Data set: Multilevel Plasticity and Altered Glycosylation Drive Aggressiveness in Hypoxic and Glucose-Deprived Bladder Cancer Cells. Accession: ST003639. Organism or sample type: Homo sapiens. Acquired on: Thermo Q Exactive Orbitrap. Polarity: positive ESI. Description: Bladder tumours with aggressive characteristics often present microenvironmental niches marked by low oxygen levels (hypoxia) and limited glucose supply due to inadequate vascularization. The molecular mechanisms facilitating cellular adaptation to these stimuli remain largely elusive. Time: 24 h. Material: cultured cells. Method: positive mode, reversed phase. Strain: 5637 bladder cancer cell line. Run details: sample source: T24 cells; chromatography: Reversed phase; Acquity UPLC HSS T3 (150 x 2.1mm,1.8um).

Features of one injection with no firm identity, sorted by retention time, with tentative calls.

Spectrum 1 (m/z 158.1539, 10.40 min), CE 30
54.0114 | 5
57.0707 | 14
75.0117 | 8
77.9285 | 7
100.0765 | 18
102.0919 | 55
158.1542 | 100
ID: Ion C9H20NO+, likely [M+H]+ of C9H19NO; structure open. Confidence 0.88. The spectrum may be mixed.
Structure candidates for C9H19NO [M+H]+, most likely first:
0.08 N,N-dibutylformamide, CCCCN(C=O)CCCC
0.05 N-heptylacetamide, CCCCCCCNC(C)=O
0.05 3-methyl-N-propylpentanamide, CCCNC(=O)CC(C)CC
0.82 not listed
Fragment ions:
158.1542 C9H20NO+ precursor
102.0919 C5H12NO+
100.0765 C5H10NO+
57.0707 C4H9+

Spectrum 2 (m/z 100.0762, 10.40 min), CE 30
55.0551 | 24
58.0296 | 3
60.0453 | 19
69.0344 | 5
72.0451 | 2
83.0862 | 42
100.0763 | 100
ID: Ion formula probably C5H10NO+. Confidence 0.88.
Fragment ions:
100.0763 C5H10NO+ precursor
72.0451 C3H6NO+
69.0344 C4H5O+
60.0453 C2H6NO+
58.0296 C2H4NO+
55.0551 C4H7+

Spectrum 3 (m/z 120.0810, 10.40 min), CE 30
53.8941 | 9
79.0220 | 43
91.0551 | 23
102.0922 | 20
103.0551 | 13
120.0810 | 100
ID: Ion formula probably C8H10N+. This spectrum alone may not be enough to confirm it.

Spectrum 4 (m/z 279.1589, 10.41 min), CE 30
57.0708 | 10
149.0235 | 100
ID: [M+H]+ of C16H22O4; a weak lead is Dibutyl phthalate, CCCCOC(=O)c1ccccc1C(=O)OCCCC or something close to it. Confidence 0.68.
Structure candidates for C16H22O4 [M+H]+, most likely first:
0.68 Dibutyl phthalate, CCCCOC(=O)c1ccccc1C(=O)OCCCC
0.09 Diisobutyl phthalate, CC(C)COC(=O)c1ccccc1C(=O)OCC(C)C
0.23 not listed
Fragment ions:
149.0235 C8H5O3+
57.0708 C4H9+

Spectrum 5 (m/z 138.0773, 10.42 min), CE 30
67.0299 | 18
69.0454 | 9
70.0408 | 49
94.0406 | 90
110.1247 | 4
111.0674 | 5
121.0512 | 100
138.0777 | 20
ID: Ion C5H8N5+, likely [M+H]+ of C5H7N5; structure open. Confidence 0.73. The spectrum may be mixed.
Fragment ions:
138.0777 C5H8N5+ precursor
121.0512 C5H5N4+
111.0674 C4H7N4+
94.0406 C4H4N3+
69.0454 C3H5N2+
67.0299 C3H3N2+

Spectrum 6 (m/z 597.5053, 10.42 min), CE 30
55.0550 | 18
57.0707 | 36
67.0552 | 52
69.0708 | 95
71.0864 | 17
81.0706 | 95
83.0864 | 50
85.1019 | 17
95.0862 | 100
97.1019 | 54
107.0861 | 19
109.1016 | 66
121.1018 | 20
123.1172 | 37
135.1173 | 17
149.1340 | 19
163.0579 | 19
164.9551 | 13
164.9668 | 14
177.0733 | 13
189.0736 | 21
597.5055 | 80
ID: Low-mass fragments fit 149.1340 C11H17+, 135.1173 C10H15+, 123.1172 C9H15+, 121.1018 C9H13+, 109.1016 C8H13+, 107.0861 C8H11+, 97.1019 C7H13+, 95.0862 C7H11+, 85.1019 C6H13+, 83.0864 C6H11+, 81.0706 C6H9+, 71.0864 C5H11+, 69.0708 C5H9+, 67.0552 C5H7+, 57.0707 C4H9+, 55.0550 C4H7+.

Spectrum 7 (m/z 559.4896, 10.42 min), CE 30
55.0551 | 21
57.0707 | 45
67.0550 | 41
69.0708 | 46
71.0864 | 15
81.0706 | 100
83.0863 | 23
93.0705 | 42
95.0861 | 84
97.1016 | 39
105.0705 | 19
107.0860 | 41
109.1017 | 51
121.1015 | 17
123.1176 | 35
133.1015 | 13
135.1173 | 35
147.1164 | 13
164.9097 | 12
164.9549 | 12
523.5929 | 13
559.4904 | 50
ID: Low-mass fragments fit 135.1173 C10H15+, 133.1015 C10H13+, 123.1176 C9H15+, 121.1015 C9H13+, 109.1017 C8H13+, 107.0860 C8H11+, 105.0705 C8H9+, 97.1016 C7H13+, 95.0861 C7H11+, 93.0705 C7H9+, 83.0863 C6H11+, 81.0706 C6H9+, 71.0864 C5H11+, 69.0708 C5H9+, 67.0550 C5H7+, 57.0707 C4H9+, 55.0551 C4H7+.

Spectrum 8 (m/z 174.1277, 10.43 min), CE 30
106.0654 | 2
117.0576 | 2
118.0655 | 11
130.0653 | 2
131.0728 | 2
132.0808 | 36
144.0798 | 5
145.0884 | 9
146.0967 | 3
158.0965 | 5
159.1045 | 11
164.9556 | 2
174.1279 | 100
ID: [M+H]+ of C12H15N, probably 2,2,4-Trimethyl-1,2-dihydroquinoline, CC1=CC(C)(C)Nc2ccccc21. Confidence 0.87.
Structure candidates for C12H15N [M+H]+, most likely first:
0.87 2,2,4-Trimethyl-1,2-dihydroquinoline, CC1=CC(C)(C)Nc2ccccc21
0.13 not listed
Fragment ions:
174.1279 C12H16N+ precursor
159.1045 C11H13N+•
158.0965 C11H12N+
146.0967 C10H12N+
145.0884 C10H11N+•
132.0808 C9H10N+
130.0653 C9H8N+
118.0655 C8H8N+
106.0654 C7H8N+

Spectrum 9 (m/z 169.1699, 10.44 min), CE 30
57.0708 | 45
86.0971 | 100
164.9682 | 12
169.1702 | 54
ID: Ion C10H21N2+, likely [M+H]+ of C10H20N2; structure open. Class: Organonitrogen compounds. Confidence 0.82.
Fragment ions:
169.1702 C10H21N2+ precursor
86.0971 C5H12N+
57.0708 C4H9+

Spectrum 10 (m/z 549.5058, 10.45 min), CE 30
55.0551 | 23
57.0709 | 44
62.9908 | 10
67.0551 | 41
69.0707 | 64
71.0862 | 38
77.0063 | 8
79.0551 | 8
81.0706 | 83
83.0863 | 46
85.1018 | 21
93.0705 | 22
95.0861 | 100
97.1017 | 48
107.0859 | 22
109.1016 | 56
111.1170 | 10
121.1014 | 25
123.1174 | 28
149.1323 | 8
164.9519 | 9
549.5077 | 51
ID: Ranked ion formulas (unconfirmed): C36H69OS+ (97% of fragment height). Under C36H69OS+: main product ions: 149.1323 C11H17+, 123.1174 C9H15+, 121.1014 C9H13+, 111.1170 C8H15+, 109.1016 C8H13+, 107.0859 C8H11+, 97.1017 C7H13+, 95.0861 C7H11+, 93.0705 C7H9+, 85.1018 C6H13+, 83.0863 C6H11+, 81.0706 C6H9+, 79.0551 C6H7+, 77.0063 C2H5OS+, 71.0862 C5H11+, 69.0707 C5H9+, 67.0551 C5H7+, 62.9908 CH3OS+, 57.0709 C4H9+, 55.0551 C4H7+.

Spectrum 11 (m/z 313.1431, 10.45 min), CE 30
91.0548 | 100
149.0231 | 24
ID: [M+H]+ of C19H20O4; a weak lead is Benzyl butyl phthalate, CCCCOC(=O)c1ccccc1C(=O)OCc1ccccc1 or something close to it. Class: Benzene and substituted derivatives. Confidence 0.66.
Structure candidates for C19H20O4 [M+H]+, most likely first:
0.66 Benzyl butyl phthalate, CCCCOC(=O)c1ccccc1C(=O)OCc1ccccc1
0.34 not listed
Fragment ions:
149.0231 C8H5O3+
91.0548 C7H7+

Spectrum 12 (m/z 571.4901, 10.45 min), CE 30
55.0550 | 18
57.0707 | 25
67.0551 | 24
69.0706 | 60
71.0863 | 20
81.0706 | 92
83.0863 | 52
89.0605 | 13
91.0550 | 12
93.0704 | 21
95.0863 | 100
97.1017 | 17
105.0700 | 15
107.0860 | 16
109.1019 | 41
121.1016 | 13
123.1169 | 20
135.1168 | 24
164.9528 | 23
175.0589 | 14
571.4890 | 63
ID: Low-mass fragments fit 135.1168 C10H15+, 123.1169 C9H15+, 121.1016 C9H13+, 109.1019 C8H13+, 107.0860 C8H11+, 105.0700 C8H9+, 97.1017 C7H13+, 95.0863 C7H11+, 93.0704 C7H9+, 91.0550 C7H7+, 89.0605 C4H9O2+, 83.0863 C6H11+, 81.0706 C6H9+, 71.0863 C5H11+, 69.0706 C5H9+, 67.0551 C5H7+, 57.0707 C4H9+, 55.0550 C4H7+.

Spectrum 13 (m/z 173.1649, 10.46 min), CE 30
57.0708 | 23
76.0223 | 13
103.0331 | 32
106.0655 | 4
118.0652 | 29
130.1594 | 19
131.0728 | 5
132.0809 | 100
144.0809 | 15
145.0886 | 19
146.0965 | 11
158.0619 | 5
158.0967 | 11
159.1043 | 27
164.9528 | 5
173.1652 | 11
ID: Ion formula probably C9H21N2O+. This spectrum alone may not be enough to confirm it. Some main peaks are unassigned, so the spectrum may be mixed. The spectrum may be mixed.

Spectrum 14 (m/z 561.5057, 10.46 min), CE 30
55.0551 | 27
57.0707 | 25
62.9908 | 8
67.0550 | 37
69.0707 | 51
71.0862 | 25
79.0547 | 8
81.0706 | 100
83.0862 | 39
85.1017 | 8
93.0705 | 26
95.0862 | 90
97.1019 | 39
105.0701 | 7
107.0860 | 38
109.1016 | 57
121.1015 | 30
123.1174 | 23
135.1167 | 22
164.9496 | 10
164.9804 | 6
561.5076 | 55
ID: Low-mass fragments fit 135.1167 C10H15+, 123.1174 C9H15+, 121.1015 C9H13+, 109.1016 C8H13+, 107.0860 C8H11+, 105.0701 C8H9+, 97.1019 C7H13+, 95.0862 C7H11+, 93.0705 C7H9+, 85.1017 C6H13+, 83.0862 C6H11+, 81.0706 C6H9+, 79.0547 C6H7+, 71.0862 C5H11+, 69.0707 C5H9+, 67.0550 C5H7+, 57.0707 C4H9+, 55.0551 C4H7+. Ranked ion formulas (unconfirmed): C40H65O+ (94% of fragment height).

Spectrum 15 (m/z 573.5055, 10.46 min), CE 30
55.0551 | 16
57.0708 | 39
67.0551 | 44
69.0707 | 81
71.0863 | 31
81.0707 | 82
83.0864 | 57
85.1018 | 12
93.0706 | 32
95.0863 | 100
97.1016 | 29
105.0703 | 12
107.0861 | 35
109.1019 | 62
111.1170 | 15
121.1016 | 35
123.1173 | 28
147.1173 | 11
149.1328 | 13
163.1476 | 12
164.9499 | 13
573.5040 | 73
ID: Low-mass fragments fit 149.1328 C11H17+, 147.1173 C11H15+, 123.1173 C9H15+, 121.1016 C9H13+, 111.1170 C8H15+, 109.1019 C8H13+, 107.0861 C8H11+, 105.0703 C8H9+, 97.1016 C7H13+, 95.0863 C7H11+, 93.0706 C7H9+, 85.1018 C6H13+, 83.0864 C6H11+, 81.0707 C6H9+, 71.0863 C5H11+, 69.0707 C5H9+, 67.0551 C5H7+, 57.0708 C4H9+, 55.0551 C4H7+. Ranked ion formulas (unconfirmed): C41H65O+ (94% of fragment height).

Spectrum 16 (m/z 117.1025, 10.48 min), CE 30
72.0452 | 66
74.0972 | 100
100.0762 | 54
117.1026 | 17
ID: [M+H]+ of C5H12N2O, probably 1,1-diethylurea, CCN(CC)C(N)=O. Class: Organic carbonic acids and derivatives. Confidence 0.75.
Structure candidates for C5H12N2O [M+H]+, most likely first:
0.75 1,1-diethylurea, CCN(CC)C(N)=O
0.25 not listed
Fragment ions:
117.1026 C5H13N2O+ precursor
100.0762 C5H10NO+
74.0972 C4H12N+
72.0452 C3H6NO+

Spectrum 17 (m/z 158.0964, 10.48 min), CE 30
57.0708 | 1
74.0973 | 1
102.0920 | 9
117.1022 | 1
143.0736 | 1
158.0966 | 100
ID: Ion formula probably C11H12N+. A better scan would help confirm this.

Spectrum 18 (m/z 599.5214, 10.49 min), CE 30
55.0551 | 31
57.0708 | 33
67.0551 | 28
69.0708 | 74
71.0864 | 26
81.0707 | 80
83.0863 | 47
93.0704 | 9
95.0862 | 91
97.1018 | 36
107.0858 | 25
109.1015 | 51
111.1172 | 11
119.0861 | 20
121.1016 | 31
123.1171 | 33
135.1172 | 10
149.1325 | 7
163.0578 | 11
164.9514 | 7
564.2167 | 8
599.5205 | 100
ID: Low-mass fragments fit 149.1325 C11H17+, 135.1172 C10H15+, 123.1171 C9H15+, 121.1016 C9H13+, 119.0861 C9H11+, 111.1172 C8H15+, 109.1015 C8H13+, 107.0858 C8H11+, 97.1018 C7H13+, 95.0862 C7H11+, 93.0704 C7H9+, 83.0863 C6H11+, 81.0707 C6H9+, 71.0864 C5H11+, 69.0708 C5H9+, 67.0551 C5H7+, 57.0708 C4H9+, 55.0551 C4H7+. Ranked ion formulas (unconfirmed): C36H71O6+ (94% of fragment height).

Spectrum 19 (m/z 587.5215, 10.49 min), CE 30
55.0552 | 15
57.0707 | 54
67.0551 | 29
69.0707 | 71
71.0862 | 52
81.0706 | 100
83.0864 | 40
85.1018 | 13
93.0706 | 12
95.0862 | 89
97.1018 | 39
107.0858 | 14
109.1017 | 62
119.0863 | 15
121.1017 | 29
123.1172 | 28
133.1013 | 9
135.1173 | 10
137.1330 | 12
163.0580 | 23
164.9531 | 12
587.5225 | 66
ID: Low-mass fragments fit 137.1330 C10H17+, 135.1173 C10H15+, 133.1013 C10H13+, 123.1172 C9H15+, 121.1017 C9H13+, 119.0863 C9H11+, 109.1017 C8H13+, 107.0858 C8H11+, 97.1018 C7H13+, 95.0862 C7H11+, 93.0706 C7H9+, 85.1018 C6H13+, 83.0864 C6H11+, 81.0706 C6H9+, 71.0862 C5H11+, 69.0707 C5H9+, 67.0551 C5H7+, 57.0707 C4H9+, 55.0552 C4H7+. Ranked ion formulas (unconfirmed): C35H71O6+ (93% of fragment height); C42H67O+ (93% of fragment height); C39H71OS+ (97% of fragment height).

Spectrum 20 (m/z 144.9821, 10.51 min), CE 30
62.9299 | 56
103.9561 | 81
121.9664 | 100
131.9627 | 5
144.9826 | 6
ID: Reads as inorganic or metal-containing ion. Confidence 0.80.

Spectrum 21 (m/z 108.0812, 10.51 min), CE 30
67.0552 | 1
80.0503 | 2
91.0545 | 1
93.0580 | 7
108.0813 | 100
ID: Ion C7H10N+, likely [M+H]+ of C7H9N; structure open. Confidence 0.88.
Structure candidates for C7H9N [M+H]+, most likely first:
0.37 3-ethylpyridine, CCc1cccnc1
0.06 N-Methylaniline, CNc1ccccc1
0.05 4-Methylaniline, Cc1ccc(N)cc1
0.52 not listed
Fragment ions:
108.0813 C7H10N+ precursor
93.0580 C6H7N+•
91.0545 C7H7+
80.0503 C5H6N+
67.0552 C5H7+

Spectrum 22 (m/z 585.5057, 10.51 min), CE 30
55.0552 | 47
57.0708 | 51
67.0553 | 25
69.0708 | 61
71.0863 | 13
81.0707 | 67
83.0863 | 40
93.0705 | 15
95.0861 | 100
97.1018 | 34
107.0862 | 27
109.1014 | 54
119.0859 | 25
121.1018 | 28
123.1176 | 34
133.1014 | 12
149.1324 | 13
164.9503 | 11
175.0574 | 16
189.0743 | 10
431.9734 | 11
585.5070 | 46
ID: Low-mass fragments fit 149.1324 C11H17+, 133.1014 C10H13+, 123.1176 C9H15+, 121.1018 C9H13+, 119.0859 C9H11+, 109.1014 C8H13+, 107.0862 C8H11+, 97.1018 C7H13+, 95.0861 C7H11+, 93.0705 C7H9+, 83.0863 C6H11+, 81.0707 C6H9+, 71.0863 C5H11+, 69.0708 C5H9+, 67.0553 C5H7+, 57.0708 C4H9+, 55.0552 C4H7+.
